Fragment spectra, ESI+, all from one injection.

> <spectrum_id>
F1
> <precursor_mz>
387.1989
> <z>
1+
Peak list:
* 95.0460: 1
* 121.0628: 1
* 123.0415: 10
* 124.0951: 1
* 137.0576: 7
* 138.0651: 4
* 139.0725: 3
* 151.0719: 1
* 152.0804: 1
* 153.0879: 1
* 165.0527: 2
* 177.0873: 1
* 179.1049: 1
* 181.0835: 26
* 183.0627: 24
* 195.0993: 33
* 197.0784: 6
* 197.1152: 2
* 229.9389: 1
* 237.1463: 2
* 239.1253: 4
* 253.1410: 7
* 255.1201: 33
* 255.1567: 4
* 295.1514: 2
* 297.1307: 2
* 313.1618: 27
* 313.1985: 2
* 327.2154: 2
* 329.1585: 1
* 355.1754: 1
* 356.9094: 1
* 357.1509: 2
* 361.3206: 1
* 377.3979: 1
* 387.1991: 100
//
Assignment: Peaks explained: 313.1618 C14H26NaO6+, 255.1201 C11H20NaO5+, 195.0993 C9H16NaO3+. C17H32NaO8+; most likely C17H32O8 as [M+Na]+. No structure assigned. tR 4.3 min.

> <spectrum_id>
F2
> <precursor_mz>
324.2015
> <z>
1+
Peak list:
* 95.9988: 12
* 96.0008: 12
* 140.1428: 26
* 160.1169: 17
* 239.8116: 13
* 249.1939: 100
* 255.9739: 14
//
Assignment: Ranked ion formulas (unconfirmed): C14H30NO7+, score 0.20. By mass alone: 140.1428 C9H18N+. tR 4.5 min.

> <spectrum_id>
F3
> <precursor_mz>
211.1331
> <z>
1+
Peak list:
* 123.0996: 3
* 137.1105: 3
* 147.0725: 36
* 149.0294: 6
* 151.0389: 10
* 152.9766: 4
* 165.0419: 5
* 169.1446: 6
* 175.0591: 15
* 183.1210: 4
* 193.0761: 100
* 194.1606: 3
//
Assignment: Composition C12H19O3+; not identified further. A better scan would help confirm this. Much of the strong signal is not assigned to this ion. tR 4.7 min.

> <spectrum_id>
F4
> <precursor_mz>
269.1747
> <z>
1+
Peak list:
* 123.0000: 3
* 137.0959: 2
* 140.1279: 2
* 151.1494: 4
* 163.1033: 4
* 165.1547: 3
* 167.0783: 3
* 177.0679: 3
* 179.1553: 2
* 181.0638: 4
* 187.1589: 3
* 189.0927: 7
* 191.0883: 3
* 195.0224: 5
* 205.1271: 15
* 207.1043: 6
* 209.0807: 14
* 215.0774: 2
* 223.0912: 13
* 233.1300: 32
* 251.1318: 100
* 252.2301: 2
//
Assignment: Composition C15H25O4+; not identified further. A better scan would help confirm this. Much of the strong signal is not assigned to this ion. tR 4.9 min.

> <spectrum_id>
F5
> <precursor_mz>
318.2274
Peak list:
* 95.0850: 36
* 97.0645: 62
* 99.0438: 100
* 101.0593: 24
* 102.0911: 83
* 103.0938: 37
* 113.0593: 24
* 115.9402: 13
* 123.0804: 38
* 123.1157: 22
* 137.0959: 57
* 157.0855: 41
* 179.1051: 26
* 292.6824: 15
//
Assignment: Ranked ion formulas (unconfirmed): C16H32NO5+, score 0.87. If right, neutral C16H31NO5, [M+H]+. Under C16H32NO5+: fragment formulas: 102.0911 C5H12NO+, 99.0438 C5H7O2+. tR 4.9 min.

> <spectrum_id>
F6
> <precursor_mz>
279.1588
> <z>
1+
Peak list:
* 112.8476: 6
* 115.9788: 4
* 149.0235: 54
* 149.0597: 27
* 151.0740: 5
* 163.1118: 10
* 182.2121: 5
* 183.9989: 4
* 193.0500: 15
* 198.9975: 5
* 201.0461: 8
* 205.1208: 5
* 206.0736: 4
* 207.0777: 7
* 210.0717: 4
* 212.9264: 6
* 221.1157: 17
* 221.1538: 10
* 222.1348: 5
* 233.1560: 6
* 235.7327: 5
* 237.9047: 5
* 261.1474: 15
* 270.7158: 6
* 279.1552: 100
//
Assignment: C16H23O4+; most likely C16H22O4 as [M+H]+. No structure assigned. tR 5.0 min.

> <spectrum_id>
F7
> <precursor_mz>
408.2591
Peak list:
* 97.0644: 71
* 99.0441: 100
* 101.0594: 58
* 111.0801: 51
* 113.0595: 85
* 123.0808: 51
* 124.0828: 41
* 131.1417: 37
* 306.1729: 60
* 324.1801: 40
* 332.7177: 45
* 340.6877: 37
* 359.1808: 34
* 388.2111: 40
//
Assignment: Best ion formula, uncertain: C19H38NO8+. tR 5.0 min.

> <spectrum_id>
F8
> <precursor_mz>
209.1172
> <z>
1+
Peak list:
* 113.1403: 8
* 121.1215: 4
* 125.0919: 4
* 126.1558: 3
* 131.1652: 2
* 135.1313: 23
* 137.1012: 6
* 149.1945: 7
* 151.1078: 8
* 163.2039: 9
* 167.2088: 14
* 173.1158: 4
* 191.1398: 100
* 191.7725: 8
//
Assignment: Composition C12H17O3+; not identified further. A better scan would help confirm this. Much of the strong signal is not assigned to this ion. tR 5.2 min.

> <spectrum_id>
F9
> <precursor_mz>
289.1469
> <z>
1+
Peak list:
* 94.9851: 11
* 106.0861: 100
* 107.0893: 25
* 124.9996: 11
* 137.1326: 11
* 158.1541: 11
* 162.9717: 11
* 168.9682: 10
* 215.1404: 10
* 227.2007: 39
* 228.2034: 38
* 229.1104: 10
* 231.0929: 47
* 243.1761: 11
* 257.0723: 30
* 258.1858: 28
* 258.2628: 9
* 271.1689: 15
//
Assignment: By mass alone: 137.1326 C10H17+, 106.0861 C4H12NO2+. tR 5.4 min.

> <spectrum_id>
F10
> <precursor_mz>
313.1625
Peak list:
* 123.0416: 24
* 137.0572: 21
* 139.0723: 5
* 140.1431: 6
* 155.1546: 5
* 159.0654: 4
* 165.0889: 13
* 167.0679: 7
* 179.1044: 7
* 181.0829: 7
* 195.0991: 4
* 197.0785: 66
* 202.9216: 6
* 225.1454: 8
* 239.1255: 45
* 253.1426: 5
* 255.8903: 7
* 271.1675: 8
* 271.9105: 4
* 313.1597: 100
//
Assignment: By mass alone: 159.0654 C7H11O4+, 155.1546 C9H19N2+, 140.1431 C9H18N+. tR 5.5 min.

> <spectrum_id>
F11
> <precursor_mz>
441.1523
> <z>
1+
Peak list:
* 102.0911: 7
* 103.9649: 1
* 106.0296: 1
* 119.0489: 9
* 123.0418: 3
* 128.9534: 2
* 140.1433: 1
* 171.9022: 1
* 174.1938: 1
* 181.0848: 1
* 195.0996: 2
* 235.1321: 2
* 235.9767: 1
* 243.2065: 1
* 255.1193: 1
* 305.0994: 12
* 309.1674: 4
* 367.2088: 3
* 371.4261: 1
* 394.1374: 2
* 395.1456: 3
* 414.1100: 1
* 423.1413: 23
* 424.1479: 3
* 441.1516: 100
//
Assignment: C22H26NaO8+; most likely C22H26O8 as [M+Na]+. No structure assigned. tR 5.6 min.
Ranked candidates for C22H26O8 [M+Na]+: Cc1ccc(C(=O)OCC(O)C(O)C(O)C(O)COC(=O)c2ccc(C)cc2)cc1 (in silico): 0.13 | O=C(Cc1ccccc1)OCC(O)C(O)C(O)C(O)COC(=O)Cc1ccccc1: 0.03 | none of these: 0.84

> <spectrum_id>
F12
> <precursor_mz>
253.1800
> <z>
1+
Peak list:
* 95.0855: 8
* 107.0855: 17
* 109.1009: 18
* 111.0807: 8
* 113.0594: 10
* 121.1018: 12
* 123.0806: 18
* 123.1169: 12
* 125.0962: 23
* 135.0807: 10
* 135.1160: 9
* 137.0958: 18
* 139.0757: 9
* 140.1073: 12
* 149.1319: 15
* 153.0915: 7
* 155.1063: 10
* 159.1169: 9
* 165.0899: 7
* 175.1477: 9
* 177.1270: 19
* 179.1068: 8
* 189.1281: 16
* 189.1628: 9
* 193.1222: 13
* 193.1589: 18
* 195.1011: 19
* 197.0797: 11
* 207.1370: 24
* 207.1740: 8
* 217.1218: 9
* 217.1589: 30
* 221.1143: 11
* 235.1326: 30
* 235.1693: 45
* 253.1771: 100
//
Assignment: Losses from the precursor: H2O to 235.1693, 2 H2O to 217.1589, CH2O2 to 207.1740, C2H4O2 to 193.1589. By mass alone: 149.1319 C11H17+, 137.0958 C9H13O+, 125.0962 C8H13O+, 123.1169 C9H15+, 123.0806 C8H11O+, 113.0594 C6H9O2+, 109.1009 C8H13+, 107.0855 C8H11+. tR 5.9 min.

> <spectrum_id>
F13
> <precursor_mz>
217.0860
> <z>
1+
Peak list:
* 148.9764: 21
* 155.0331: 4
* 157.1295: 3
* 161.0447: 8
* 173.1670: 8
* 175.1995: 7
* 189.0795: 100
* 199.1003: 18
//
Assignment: Composition C13H13O3+; not identified further. A better scan would help confirm this. Much of the strong signal is not assigned to this ion. tR 6.1 min.

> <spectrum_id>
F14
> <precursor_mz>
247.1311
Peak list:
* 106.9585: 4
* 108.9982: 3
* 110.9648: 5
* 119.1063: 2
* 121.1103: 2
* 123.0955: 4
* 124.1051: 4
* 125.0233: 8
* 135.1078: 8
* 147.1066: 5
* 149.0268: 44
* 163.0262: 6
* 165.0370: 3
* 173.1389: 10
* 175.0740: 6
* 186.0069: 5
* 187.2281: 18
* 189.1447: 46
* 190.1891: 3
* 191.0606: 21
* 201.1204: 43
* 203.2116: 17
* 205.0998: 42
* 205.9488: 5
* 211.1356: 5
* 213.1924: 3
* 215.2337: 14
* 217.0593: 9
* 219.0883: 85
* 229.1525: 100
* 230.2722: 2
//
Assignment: By mass alone: 173.1389 C7H17N4O+, 125.0233 C6H5O3+. tR 6.1 min.

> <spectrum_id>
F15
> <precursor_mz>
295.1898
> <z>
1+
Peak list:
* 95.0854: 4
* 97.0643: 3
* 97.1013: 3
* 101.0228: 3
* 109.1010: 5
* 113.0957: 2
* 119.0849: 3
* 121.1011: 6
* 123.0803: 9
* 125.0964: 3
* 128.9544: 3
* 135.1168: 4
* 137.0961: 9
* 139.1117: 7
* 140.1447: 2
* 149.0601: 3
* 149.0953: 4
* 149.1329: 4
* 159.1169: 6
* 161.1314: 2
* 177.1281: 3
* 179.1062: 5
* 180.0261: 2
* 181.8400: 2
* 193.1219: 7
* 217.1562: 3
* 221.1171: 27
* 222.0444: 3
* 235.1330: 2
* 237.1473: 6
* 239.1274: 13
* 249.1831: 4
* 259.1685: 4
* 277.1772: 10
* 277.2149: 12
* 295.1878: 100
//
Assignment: Losses from the precursor: 2 H2O to 259.1685, C4H8 to 239.1274, C6H10O4 to 149.1329. By mass alone: 159.1169 C12H15+, 149.1329 C11H17+, 139.1117 C9H15O+, 137.0961 C9H13O+, 123.0803 C8H11O+, 121.1011 C9H13+, 109.1010 C8H13+, 95.0854 C7H11+. tR 6.3 min.

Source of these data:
Species: Homo sapiens
Instrument: LTQ Orbitrap Velos
Material: primary lung fibroblasts
Time: 36 h
Method: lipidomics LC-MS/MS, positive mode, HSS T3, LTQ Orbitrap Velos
Treatment: mock infection (no virus)
Dataset: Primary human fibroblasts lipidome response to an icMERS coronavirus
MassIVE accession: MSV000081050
